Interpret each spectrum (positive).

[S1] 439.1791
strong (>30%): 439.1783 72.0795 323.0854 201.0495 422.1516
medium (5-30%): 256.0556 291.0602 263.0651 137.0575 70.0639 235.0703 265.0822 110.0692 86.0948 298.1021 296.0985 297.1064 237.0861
Neutral losses: NH3 to 422.1516. tR 4.2 min.

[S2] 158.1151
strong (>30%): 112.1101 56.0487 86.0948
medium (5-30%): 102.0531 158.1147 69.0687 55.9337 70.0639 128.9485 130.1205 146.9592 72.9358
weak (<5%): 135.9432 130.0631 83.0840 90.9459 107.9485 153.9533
Neutral losses: CH2O2 to 112.1101, C4H8 to 102.0531. By mass alone: 56.0487 C3H6N+. tR 4.2 min.

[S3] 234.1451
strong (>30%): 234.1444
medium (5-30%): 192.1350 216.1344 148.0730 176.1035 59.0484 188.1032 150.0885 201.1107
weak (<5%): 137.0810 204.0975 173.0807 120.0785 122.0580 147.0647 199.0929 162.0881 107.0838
Tentative formulas, best first: C9H20N3O4+ (86% of fragment height). The first would be C9H19N3O4 as [M+H]+. Under C9H20N3O4+: fragments: 216.1344 C9H18N3O3+, 204.0975 C7H14N3O4+, 192.1350 C7H18N3O3+, 188.1032 C7H14N3O3+, 176.1035 C6H14N3O3+, 173.0807 C8H13O4+, 147.0647 C6H11O4+, 137.0810 C5H13O4+, 59.0484 C3H7O+. Neutral losses: H2O to 216.1344, C2H2O to 192.1350, C2H6O to 188.1032. tR 4.2 min.

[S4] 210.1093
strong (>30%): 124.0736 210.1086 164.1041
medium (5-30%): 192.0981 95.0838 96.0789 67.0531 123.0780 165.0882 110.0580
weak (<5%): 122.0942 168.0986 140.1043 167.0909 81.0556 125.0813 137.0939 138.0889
Tentative formulas, best first: C9H17NNaO3+ (71% of fragment height). Neutral losses: H2O to 192.0981, CH2O2 to 164.1041. tR 4.2 min.

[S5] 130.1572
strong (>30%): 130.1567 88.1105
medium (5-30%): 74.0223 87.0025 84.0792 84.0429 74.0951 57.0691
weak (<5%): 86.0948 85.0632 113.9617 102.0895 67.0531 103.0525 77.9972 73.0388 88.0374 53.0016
Neutral losses: C3H6 to 88.1105, C4H8 to 74.0951. By mass alone: 57.0691 C4H9+. tR 4.2 min.

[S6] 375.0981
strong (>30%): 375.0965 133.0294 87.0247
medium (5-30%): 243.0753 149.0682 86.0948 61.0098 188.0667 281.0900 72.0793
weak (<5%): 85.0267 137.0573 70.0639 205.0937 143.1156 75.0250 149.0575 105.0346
Tentative composition C16H20N2NaO5S+. This ion alone may not settle the call. tR 4.2 min.

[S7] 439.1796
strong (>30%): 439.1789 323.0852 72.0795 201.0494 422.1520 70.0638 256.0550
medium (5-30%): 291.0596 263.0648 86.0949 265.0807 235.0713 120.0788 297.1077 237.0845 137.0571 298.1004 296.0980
Neutral losses: NH3 to 422.1520. tR 4.2 min.

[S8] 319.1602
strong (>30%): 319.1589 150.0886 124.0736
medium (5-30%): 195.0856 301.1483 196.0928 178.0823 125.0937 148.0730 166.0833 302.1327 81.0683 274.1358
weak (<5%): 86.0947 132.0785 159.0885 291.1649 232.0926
Tentative formulas, best first: C12H23N4O6+ (67% of fragment height). The first would be C12H22N4O6 as [M+H]+. Under C12H23N4O6+: assigned ions: 291.1649 C11H23N4O5+, 232.0926 C8H14N3O5+, 196.0928 C5H14N3O5+, 195.0856 C7H15O6+, 178.0823 C5H12N3O4+. Neutral losses: H2O to 301.1483. tR 4.2 min.

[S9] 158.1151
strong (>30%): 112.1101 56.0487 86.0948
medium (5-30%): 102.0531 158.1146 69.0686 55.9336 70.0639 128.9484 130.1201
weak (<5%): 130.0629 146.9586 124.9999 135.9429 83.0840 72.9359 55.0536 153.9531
Neutral losses: CH2O2 to 112.1101, C4H8 to 102.0531. By mass alone: 56.0487 C3H6N+. tR 4.3 min.

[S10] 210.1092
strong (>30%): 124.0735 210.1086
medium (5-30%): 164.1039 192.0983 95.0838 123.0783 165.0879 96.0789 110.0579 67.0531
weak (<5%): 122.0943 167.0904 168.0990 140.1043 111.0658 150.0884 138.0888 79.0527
Tentative formulas, best first: C9H17NNaO3+ (72% of fragment height). Neutral losses: H2O to 192.0983, CH2O2 to 164.1039. tR 4.3 min.

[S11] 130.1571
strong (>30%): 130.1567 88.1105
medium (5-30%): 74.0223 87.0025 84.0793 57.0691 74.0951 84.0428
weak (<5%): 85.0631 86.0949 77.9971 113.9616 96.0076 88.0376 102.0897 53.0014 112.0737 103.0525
Neutral losses: C3H6 to 88.1105, C4H8 to 74.0951. tR 4.3 min.

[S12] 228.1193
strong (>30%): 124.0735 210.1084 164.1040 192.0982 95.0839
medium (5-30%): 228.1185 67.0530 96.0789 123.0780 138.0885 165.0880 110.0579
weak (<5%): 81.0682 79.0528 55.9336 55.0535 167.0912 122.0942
Neutral losses: H2O to 210.1084, 2 H2O to 192.0982, CH2O2 + H2O to 164.1040. tR 4.3 min.

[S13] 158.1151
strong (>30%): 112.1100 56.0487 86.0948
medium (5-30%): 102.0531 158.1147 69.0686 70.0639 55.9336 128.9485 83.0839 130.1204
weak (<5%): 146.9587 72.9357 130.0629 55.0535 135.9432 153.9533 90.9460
Neutral losses: CH2O2 to 112.1100, C4H8 to 102.0531. By mass alone: 56.0487 C3H6N+. tR 4.3 min.

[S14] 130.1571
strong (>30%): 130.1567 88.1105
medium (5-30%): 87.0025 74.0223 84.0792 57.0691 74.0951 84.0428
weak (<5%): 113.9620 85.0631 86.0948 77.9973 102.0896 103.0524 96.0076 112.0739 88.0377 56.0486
Neutral losses: C3H6 to 88.1105, C4H8 to 74.0951. tR 4.3 min.

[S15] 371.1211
strong (>30%): 166.0834 [C7H13NNaO2+]
medium (5-30%): 148.0731 [C7H11NNaO+] 291.1650 106.0632 [C5H9NNa+] 273.1547
weak (<5%): 228.0280 200.0339 124.0736 126.0889 107.0710 164.0675 136.0734 182.0779 120.0785
Tentative composition C17H20N2NaO6+. This ion alone may not settle the call. (p = 0.63). tR 4.4 min.

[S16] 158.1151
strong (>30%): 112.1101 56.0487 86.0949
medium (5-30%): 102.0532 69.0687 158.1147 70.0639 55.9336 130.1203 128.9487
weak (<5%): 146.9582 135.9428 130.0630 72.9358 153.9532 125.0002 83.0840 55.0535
Neutral losses: CH2O2 to 112.1101, C4H8 to 102.0532. By mass alone: 56.0487 C3H6N+. tR 4.4 min.

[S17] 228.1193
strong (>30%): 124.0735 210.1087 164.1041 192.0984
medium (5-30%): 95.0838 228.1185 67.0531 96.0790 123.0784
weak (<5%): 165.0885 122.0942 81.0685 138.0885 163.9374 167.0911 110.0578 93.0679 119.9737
Neutral losses: H2O to 210.1087, 2 H2O to 192.0984, CH2O2 + H2O to 164.1041. tR 4.4 min.

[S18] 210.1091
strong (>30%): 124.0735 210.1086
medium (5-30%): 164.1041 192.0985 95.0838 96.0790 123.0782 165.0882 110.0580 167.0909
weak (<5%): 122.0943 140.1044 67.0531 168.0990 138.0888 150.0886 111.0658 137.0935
Neutral losses: H2O to 192.0985, CH2O2 to 164.1041. tR 4.4 min.

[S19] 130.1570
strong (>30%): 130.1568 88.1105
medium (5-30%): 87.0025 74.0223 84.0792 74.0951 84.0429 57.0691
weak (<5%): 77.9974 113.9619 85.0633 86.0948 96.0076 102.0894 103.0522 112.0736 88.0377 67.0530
Neutral losses: C3H6 to 88.1105, C4H8 to 74.0951. By mass alone: 57.0691 C4H9+. tR 4.4 min.

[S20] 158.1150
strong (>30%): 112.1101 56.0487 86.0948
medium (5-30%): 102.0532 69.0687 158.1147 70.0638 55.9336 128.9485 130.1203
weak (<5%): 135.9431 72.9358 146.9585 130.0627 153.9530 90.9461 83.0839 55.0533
Neutral losses: CH2O2 to 112.1101, C4H8 to 102.0532. By mass alone: 56.0487 C3H6N+. tR 4.4 min.

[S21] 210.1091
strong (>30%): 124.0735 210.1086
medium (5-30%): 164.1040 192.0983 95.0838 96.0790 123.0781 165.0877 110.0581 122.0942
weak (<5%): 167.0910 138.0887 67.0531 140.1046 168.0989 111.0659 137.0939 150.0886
Neutral losses: H2O to 192.0983, CH2O2 to 164.1040. tR 4.5 min.

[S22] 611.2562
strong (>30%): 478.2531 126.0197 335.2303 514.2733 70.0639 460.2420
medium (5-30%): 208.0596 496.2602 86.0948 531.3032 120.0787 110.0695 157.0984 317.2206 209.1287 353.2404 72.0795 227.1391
Unassigned. tR 4.5 min.

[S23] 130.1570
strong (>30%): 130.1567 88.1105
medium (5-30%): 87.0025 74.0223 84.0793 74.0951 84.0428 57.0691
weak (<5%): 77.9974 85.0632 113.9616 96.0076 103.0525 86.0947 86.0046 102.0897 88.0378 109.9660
Neutral losses: C3H6 to 88.1105, C4H8 to 74.0951. By mass alone: 57.0691 C4H9+. tR 4.5 min.

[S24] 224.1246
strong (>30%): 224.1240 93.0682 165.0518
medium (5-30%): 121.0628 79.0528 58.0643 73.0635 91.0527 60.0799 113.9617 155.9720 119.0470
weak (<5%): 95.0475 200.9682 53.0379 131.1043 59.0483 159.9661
Neutral losses: C3H9N to 165.0518. By mass alone: 53.0379 C4H5+. tR 4.5 min.

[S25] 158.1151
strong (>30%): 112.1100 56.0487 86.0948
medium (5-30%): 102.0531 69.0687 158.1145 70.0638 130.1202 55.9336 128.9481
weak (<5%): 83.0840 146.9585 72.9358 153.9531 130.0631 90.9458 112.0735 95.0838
Neutral losses: CH2O2 to 112.1100, C4H8 to 102.0531. By mass alone: 56.0487 C3H6N+. tR 4.5 min.

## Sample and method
Sample origin: Mus musculus
MS platform: Q Exactive
Title: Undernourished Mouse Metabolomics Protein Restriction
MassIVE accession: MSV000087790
